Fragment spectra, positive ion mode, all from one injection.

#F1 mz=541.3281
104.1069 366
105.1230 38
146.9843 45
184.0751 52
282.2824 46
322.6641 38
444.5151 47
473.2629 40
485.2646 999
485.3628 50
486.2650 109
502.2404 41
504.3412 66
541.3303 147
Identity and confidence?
Precursor loses C4H8 to 485.2646. Small ions: 104.1069 C5H14NO+. Possible markers: 104.1069 (choline). Formula: undetermined. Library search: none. Eluted at 7.0 min.

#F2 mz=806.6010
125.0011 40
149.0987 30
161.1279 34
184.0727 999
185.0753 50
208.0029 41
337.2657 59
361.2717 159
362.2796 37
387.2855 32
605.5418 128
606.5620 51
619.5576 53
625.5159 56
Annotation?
Tentative composition C47H85NO7P+. Eluted at 7.4 min.
Peaks:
361.2717 C23H37O3+
606.5620 C42H72NO+

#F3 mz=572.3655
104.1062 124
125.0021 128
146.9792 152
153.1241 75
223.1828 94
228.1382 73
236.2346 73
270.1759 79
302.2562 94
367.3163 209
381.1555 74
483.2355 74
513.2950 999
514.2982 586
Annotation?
C28H56NNaO7P+; most likely C28H56NO7P as [M+Na]+. No structure assigned. Likely class: Glycerophospholipids. Eluted at 7.6 min.
Peaks:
104.1062 C5H14NO+
153.1241 C8H18NaO+
228.1382 C15H18NO+
236.2346 C14H31NNa+
367.3163 C21H44NaO3+
513.2950 C25H47NaO7P+ loss of C3H9N

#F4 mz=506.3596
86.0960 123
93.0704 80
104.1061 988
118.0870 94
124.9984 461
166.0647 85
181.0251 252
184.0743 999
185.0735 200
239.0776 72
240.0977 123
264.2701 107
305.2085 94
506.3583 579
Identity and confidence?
Ion formula C26H53NO6P+; adduct and structure open. A better scan would help confirm this. Eluted at 7.3 min.

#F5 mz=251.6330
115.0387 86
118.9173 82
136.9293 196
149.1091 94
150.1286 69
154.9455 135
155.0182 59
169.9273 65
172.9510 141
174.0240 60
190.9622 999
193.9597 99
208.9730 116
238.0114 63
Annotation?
Reads as inorganic or metal-containing ion. A better scan would help confirm this. Eluted at 7.1 min.

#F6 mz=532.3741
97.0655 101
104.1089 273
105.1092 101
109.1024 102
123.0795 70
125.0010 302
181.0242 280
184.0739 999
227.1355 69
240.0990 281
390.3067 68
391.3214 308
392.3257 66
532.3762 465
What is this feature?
Tentative composition C28H55NO6P+. Likely class: Glycerophospholipids. Eluted at 7.3 min.
Peaks:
97.0655 C6H9O+
123.0795 C8H11O+
240.0990 C8H19NO5P+
391.3214 C25H43O3+ loss of C3H12NO3P
532.3762 precursor

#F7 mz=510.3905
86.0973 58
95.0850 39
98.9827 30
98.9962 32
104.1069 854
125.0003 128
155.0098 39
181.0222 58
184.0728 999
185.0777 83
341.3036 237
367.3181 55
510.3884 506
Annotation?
Likely the lipid LPC O-18:0 (C26H56NO6P, [M+H]+). Eluted at 7.6 min.
Peaks:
86.0973 C5H12N+
104.1069 C5H14NO+
125.0003 C2H6O4P+
341.3036 C21H41O3+ loss of C5H16NO3P
510.3884 precursor

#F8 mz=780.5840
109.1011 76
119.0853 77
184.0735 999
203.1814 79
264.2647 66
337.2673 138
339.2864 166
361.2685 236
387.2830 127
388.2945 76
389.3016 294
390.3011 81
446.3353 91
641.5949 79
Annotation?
Ion formula C45H83NO7P+; adduct and structure open. Likely class: Glycerophospholipids. A better scan would help confirm this. Eluted at 7.3 min.
Peaks:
109.1011 C8H13+
119.0853 C9H11+
390.3011 C24H40NO3+

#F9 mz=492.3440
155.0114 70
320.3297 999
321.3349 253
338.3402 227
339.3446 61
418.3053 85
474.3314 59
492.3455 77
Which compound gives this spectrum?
Likely the lipid LPE O-20:2 (C25H50NO6P, [M+H]+). Eluted at 7.7 min.
Peaks:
320.3297 C22H42N+ loss of C3H9O6P
338.3402 C22H44NO+ loss of C3H7O5P
474.3314 C25H49NO5P+ loss of H2O
492.3455 precursor

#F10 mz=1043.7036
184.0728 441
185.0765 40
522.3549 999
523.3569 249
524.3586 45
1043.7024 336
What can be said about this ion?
Ion formula C52H105N2O14P2+; adduct and structure open. Some main peaks are unassigned, so the spectrum may be mixed. Eluted at 6.9 min.

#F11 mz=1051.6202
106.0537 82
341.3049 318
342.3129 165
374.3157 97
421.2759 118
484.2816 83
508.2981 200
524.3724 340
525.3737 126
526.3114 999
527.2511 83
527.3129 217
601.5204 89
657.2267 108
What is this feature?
Tentative composition C48H97N2O18P2+. A better scan would help confirm this. Some main peaks are unassigned, so the spectrum may be mixed. Eluted at 7.4 min.

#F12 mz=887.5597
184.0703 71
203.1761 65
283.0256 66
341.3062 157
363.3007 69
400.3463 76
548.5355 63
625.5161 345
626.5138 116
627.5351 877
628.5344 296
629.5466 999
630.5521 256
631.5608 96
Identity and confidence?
Likely the lipid PI 38:4 (C47H83O13P, [M+H]+). Eluted at 7.5 min.
Peaks:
341.3062 C21H41O3+
363.3007 C20H44O3P+
627.5351 C41H71O4+
629.5466 C41H73O4+

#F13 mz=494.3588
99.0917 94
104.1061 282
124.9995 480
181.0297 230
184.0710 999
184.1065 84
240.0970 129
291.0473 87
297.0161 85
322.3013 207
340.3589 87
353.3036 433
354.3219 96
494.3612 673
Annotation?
Ion formula C25H53NO6P+; adduct and structure open. Eluted at 7.2 min.

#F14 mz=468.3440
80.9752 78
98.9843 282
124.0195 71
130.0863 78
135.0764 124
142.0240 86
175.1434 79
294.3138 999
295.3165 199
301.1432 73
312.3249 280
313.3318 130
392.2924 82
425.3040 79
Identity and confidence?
A weak lead: LPE O-18:0, C23H50NO6P, [M+H]+. Eluted at 7.6 min.
Peaks:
98.9843 H4O4P+
130.0863 C6H12NO2+
294.3138 C20H40N+ loss of C3H11O6P
312.3249 C20H42NO+ loss of C3H9O5P
392.2924 C20H43NO4P+ loss of C3H8O2
425.3040 C21H46O6P+ loss of C2H5N

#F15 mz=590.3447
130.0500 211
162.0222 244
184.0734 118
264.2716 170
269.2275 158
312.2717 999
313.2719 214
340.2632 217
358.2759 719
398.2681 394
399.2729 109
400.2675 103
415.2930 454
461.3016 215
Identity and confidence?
C28H52N3O8S+; most likely C28H51N3O8S as [M+H]+. No structure assigned. Eluted at 7.1 min.
Peaks:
130.0500 C5H8NO3+
162.0222 C5H8NO3S+
269.2275 C20H29+
312.2717 C19H38NS+
358.2759 C20H40NO2S+

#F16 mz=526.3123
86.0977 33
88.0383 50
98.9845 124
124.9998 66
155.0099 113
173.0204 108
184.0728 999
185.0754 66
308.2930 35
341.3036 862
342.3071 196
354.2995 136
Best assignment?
A weak lead: LPS 18:0, C24H48NO9P, [M+H]+. Eluted at 7.3 min.
Peaks:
88.0383 C3H6NO2+
98.9845 H4O4P+
124.9998 C2H6O4P+
155.0099 C3H8O5P+
173.0204 C3H10O6P+
341.3036 C21H41O3+ loss of C3H8NO6P
354.2995 C21H40NO3+ loss of C3H9O6P

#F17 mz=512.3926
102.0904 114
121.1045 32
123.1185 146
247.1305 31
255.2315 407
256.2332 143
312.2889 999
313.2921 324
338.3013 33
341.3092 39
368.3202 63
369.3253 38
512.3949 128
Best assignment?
Tentative composition C29H54NO6+. A better scan would help confirm this. Eluted at 7.4 min.
Peaks:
102.0904 C5H12NO+
255.2315 C16H31O2+
312.2889 C19H38NO2+
512.3949 precursor

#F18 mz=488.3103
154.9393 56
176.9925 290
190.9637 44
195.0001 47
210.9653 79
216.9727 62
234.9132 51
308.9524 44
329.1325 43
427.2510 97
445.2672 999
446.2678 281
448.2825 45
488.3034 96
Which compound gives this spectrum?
A weak lead: LPE O-18:1, C23H48NO6P, [M+Na]+. A better scan would help confirm this. Eluted at 7.6 min.
Peaks:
176.9925 C3H7NaO5P+
445.2672 C21H43NaO6P+ loss of C2H5N

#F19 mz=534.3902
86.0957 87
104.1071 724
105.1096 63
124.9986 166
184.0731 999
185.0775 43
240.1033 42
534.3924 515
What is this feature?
C28H57NO6P+; most likely C28H56NO6P as [M+H]+. No structure assigned. Likely class: Glycerophospholipids. Eluted at 7.3 min.
Peaks:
86.0957 C5H12N+
104.1071 C5H14NO+
534.3924 precursor

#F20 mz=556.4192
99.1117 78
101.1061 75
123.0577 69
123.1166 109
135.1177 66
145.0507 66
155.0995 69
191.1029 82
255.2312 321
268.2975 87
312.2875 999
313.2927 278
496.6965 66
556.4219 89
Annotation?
Tentative composition C31H58NO7+. A better scan would help confirm this. Eluted at 7.4 min.

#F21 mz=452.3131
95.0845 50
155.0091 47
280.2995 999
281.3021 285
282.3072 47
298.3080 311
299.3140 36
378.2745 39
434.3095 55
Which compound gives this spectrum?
A weak lead: LPE O-17:1, C22H46NO6P, [M+H]+. A better scan would help confirm this. Eluted at 7.2 min.
Peaks:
95.0845 C7H11+
280.2995 C19H38N+ loss of C3H9O6P

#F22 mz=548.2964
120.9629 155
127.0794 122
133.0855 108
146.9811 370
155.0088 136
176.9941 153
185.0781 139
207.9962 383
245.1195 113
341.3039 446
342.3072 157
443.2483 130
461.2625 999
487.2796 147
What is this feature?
Likely the lipid LPS 18:0 (C24H48NO9P, [M+Na]+). Eluted at 7.3 min.
Peaks:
133.0855 C6H13O3+
146.9811 C2H5NaO4P+
185.0781 C7H14NaO4+
245.1195 C18H15N+•
341.3039 C21H41O3+
461.2625 C21H43NaO7P+ loss of C3H5NO2
487.2796 C23H45NaO7P+ loss of CH3NO2

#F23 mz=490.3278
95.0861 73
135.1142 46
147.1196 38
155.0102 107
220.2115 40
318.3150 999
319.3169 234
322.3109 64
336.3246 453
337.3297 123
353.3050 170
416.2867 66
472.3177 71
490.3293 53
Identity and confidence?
C25H49NO6P+; most likely C25H48NO6P as [M+H]+. No structure assigned. Likely class: Glycerophospholipids. Eluted at 7.3 min.
Peaks:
95.0861 C7H11+
155.0102 C3H8O5P+
318.3150 C22H40N+ loss of C3H9O6P
322.3109 C21H40NO+ loss of C4H9O5P
336.3246 C22H42NO+ loss of C3H7O5P
353.3050 C22H41O3+ loss of C3H8NO3P
472.3177 C25H47NO5P+ loss of H2O
490.3293 precursor
Candidates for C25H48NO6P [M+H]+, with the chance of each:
CCC=CCC=CCC=CCCCCCCCCCCNCCOP(=O)(O)OCC(O)CO (in silico): 0.06
CCCCCCCCC=CCCCCCCCCC#COCC(O)COP(=O)(O)OCCN: 0.04
something else: 0.90

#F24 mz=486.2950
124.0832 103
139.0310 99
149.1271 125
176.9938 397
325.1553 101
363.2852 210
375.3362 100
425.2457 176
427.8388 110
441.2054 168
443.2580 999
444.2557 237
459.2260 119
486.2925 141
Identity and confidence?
Ion formula C23H46NNaO6P+; adduct and structure open. Some main peaks are unassigned, so the spectrum may be mixed. Eluted at 7.1 min.

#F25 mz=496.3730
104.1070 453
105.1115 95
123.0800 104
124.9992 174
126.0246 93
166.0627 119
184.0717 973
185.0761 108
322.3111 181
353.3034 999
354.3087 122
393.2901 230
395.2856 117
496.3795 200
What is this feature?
A weak lead: LPC O-17:0, C25H54NO6P, [M+H]+. A better scan would help confirm this. Eluted at 7.3 min.
Peaks:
104.1070 C5H14NO+
123.0800 C8H11O+
124.9992 C2H6O4P+
166.0627 C5H13NO3P+
353.3034 C22H41O3+ loss of C3H14NO3P
496.3795 precursor

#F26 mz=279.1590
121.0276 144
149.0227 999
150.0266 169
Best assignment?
C16H23O4+; most likely C16H22O4 as [M+H]+. No structure assigned. Likely class: Benzene and substituted derivatives. Eluted at 7.4 min.
Peaks:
121.0276 C7H5O2+ loss of C9H18O2
149.0227 C8H5O3+ loss of C8H18O
Candidates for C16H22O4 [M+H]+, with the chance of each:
Octyl hydrogen phthalate, CCCCCCCCOC(=O)c1ccccc1C(=O)O: 0.30
Diisobutyl phthalate, CC(C)COC(=O)c1ccccc1C(=O)OCC(C)C: 0.08
Dibutyl phthalate, CCCCOC(=O)c1ccccc1C(=O)OCCCC: 0.07
something else: 0.55

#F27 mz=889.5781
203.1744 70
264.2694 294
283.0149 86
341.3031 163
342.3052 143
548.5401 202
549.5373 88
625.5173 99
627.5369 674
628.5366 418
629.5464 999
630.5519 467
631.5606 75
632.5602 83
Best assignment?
Likely the lipid PI 38:3 (C47H85O13P, [M+H]+). Eluted at 7.2 min.
Peaks:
283.0149 C15H8O4P+
341.3031 C21H41O3+
549.5373 C40H69+
627.5369 C41H71O4+
629.5464 C41H73O4+

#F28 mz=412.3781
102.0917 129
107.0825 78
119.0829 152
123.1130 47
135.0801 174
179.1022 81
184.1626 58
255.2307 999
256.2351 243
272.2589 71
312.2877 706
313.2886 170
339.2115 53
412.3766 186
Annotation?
Tentative composition C25H50NO3+. A better scan would help confirm this. Eluted at 7.2 min.
Peaks:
102.0917 C5H12NO+
135.0801 C9H11O+
255.2307 C16H31O2+ loss of C9H19NO
272.2589 C16H34NO2+ loss of C9H16O
312.2877 C19H38NO2+ loss of C6H12O
412.3766 precursor

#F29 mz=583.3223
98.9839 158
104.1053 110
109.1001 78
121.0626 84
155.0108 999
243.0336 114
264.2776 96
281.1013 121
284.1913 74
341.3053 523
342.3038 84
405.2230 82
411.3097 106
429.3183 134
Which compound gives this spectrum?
Tentative composition C27H52O11P+. A better scan would help confirm this. Eluted at 7.2 min.
Peaks:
98.9839 H4O4P+
109.1001 C8H13+
155.0108 C3H8O5P+
281.1013 C14H17O6+
341.3053 C21H41O3+
405.2230 C16H38O9P+ loss of C11H14O2
411.3097 C24H43O5+ loss of C3H9O6P
429.3183 C24H45O6+ loss of C3H7O5P

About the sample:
Species: Homo sapiens
Mass spectrometer: maXis
Material: sputum
Extract: ethyl acetate and methanol
Method: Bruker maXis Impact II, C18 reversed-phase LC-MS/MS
Clinical group: cystic fibrosis
Data set: Longitudinal CF Sputum Samples
